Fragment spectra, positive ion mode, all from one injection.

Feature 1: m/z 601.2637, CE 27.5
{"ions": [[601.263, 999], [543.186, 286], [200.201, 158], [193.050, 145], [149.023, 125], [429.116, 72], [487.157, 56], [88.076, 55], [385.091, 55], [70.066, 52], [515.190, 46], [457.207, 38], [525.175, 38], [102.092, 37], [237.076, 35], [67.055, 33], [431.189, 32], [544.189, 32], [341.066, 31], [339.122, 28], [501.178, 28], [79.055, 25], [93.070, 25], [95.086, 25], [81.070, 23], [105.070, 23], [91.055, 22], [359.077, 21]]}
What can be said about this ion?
By mass alone: 105.070 C8H9+, 102.092 C5H12NO+, 95.086 C7H11+, 93.070 C7H9+, 91.055 C7H7+, 88.076 C4H10NO+, 81.070 C6H9+, 79.055 C6H7+. No formula scored well. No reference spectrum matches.

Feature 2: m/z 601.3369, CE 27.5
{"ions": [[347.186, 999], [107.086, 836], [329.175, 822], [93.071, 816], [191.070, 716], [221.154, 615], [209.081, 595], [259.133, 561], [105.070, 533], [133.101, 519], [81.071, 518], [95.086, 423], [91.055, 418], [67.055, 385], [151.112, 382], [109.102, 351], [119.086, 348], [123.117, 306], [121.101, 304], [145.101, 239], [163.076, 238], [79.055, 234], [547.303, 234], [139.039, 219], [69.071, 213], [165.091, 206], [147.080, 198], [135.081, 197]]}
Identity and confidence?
Best ion formula, uncertain: C34H49O9+. (p = 0.84).
Fragment ions: 67.055 = C5H7+; 69.071 = C5H9+; 79.055 = C6H7+; 81.071 = C6H9+; 91.055 = C7H7+; 93.071 = C7H9+; 95.086 = C7H11+; 105.070 = C8H9+; 107.086 = C8H11+; 109.102 = C8H13+; 119.086 = C9H11+; 121.101 = C9H13+; 123.117 = C9H15+; 133.101 = C10H13+; 135.081 = C9H11O+; 139.039 = C7H7O3+; 145.101 = C11H13+; 147.080 = C10H11O+; 151.112 = C10H15O+; 163.076 = C10H11O2+; 165.091 = C10H13O2+; 191.070 = C11H11O3+; 209.081 = C11H13O4+; 221.154 = C14H21O2+; 259.133 = C16H19O3+; 329.175 = C20H25O4+; 347.186 = C20H27O5+

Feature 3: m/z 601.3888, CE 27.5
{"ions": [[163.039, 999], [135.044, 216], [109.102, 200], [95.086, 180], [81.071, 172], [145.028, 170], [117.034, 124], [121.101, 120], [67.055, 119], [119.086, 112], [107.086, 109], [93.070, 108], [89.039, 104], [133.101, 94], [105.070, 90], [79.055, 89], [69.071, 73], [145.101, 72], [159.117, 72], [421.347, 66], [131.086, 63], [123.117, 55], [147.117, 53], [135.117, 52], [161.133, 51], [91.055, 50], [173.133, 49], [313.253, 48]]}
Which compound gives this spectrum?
Formula candidates: C39H53O5+ (92% of fragment height). The first would be C39H52O5 as [M+H]+. If C39H53O5+: fragments: 421.347 C30H45O+, 313.253 C22H33O+, 173.133 C13H17+, 163.039 C9H7O3+, 161.133 C12H17+, 159.117 C12H15+, 147.117 C11H15+, 145.101 C11H13+, 145.028 C9H5O2+, 135.117 C10H15+, 135.044 C8H7O2+, 133.101 C10H13+, 131.086 C10H11+, 123.117 C9H15+, 121.101 C9H13+, 119.086 C9H11+, 117.034 C8H5O+, 109.102 C8H13+, 107.086 C8H11+, 105.070 C8H9+, 95.086 C7H11+, 93.070 C7H9+, 91.055 C7H7+, 89.039 C7H5+, 81.071 C6H9+, 79.055 C6H7+, 69.071 C5H9+, 67.055 C5H7+. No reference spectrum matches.

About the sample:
Study organism: Callistemon rigidus
Instrument: Q Exactive
Title: Reference metabolome of Callistemon rigidus, several tissues, redundant spectra removed
